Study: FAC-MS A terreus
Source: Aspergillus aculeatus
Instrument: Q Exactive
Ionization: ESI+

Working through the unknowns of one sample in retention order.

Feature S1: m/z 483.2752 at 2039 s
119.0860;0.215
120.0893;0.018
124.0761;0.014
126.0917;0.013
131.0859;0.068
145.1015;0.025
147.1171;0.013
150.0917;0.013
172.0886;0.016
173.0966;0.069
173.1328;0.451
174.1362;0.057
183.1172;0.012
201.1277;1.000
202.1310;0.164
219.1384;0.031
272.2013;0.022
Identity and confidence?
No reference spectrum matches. No confident formula. Fragments with one fitting formula: 131.0859 C10H11+, 119.0860 C9H11+.

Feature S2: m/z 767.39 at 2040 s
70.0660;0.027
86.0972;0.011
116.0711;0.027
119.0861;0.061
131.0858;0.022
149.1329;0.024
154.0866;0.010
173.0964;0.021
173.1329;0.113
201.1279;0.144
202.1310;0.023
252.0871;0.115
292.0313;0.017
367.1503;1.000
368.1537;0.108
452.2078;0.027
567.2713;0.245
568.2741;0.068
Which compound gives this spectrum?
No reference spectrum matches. No confident formula. Fragments with one fitting formula: 119.0861 C9H11+.

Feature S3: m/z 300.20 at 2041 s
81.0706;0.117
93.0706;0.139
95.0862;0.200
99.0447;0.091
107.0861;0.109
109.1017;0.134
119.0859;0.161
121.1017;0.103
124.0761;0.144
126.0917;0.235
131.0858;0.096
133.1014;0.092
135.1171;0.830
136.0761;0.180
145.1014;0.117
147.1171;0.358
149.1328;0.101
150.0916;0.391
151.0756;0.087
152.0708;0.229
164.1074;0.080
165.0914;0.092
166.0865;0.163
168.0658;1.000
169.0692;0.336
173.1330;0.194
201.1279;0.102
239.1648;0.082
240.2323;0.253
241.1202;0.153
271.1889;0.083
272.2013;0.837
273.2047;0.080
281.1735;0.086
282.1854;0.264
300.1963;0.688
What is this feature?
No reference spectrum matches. No confident formula. Fragments with one fitting formula: 149.1328 C11H17+, 124.0761 C7H10NO+, 121.1017 C9H13+, 109.1017 C8H13+, 107.0861 C8H11+, 99.0447 C5H7O2+, 95.0862 C7H11+, 93.0706 C7H9+, 81.0706 C6H9+.

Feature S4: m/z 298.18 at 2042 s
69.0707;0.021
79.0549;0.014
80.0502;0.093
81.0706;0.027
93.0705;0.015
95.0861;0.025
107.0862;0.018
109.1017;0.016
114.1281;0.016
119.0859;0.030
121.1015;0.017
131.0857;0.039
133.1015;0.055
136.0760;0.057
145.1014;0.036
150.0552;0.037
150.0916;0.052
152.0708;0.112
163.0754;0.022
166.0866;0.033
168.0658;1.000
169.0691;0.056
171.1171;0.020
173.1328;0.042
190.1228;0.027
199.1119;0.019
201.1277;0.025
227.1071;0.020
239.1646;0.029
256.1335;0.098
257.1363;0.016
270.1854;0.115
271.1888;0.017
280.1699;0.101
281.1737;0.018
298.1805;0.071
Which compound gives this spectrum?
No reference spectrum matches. No confident formula. Fragments with one fitting formula: 133.1015 C10H13+, 80.0502 C5H6N+.

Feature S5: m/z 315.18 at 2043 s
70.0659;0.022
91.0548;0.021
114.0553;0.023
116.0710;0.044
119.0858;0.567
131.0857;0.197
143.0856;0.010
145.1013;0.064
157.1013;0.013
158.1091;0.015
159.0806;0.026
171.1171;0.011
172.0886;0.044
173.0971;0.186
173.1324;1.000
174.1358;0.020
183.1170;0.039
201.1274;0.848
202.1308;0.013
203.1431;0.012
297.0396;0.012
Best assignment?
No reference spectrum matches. No confident formula. Fragments with one fitting formula: 119.0858 C9H11+.

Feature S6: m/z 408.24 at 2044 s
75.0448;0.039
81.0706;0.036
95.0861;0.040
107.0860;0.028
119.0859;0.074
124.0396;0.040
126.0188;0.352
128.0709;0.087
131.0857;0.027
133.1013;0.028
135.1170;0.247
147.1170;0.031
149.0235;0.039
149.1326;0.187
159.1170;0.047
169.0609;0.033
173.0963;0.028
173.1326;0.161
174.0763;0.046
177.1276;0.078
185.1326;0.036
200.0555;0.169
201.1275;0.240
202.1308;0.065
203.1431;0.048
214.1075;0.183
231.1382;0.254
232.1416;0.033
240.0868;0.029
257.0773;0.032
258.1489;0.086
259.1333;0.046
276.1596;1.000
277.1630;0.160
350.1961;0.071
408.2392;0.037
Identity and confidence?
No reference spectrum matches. No confident formula. Fragments with one fitting formula: 149.1326 C11H17+, 126.0188 C5H4NO3+, 119.0859 C9H11+.

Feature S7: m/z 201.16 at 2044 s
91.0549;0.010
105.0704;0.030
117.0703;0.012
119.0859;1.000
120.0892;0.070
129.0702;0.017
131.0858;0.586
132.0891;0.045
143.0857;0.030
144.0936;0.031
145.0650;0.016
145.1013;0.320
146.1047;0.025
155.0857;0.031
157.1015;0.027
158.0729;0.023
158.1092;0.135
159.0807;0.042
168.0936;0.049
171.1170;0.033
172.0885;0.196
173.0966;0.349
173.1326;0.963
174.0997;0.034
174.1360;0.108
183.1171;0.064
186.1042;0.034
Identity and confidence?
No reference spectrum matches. No confident formula.

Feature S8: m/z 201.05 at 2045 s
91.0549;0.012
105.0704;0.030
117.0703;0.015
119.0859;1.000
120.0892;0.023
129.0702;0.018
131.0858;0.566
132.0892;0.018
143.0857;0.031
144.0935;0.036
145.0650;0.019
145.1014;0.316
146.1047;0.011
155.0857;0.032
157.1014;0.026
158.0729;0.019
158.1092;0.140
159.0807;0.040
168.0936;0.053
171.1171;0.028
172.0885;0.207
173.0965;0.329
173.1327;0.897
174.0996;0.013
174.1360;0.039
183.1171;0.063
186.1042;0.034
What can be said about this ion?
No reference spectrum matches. No confident formula.
